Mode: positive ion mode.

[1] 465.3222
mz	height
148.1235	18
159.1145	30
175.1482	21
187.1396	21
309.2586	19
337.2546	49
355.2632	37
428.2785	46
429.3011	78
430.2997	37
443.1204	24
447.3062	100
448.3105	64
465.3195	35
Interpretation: Best ion formula, uncertain: C27H45O6+. A better scan would help confirm this. Much of the strong signal is not assigned to this ion. Retention time: 5.0 min.

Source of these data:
Sample origin: Mus musculus
Acquired on: maXis
Sample: method: reverse phase C18, ESI positive, maXis Impact HD; health: SI, NASH, obese, no IgA; genotype: Iga knockout; treatment: high-fat diet; extract: ethanol-water (9:1); antibiotics: none; strain: C57Bl/6; material: feces; time: 11 months
Data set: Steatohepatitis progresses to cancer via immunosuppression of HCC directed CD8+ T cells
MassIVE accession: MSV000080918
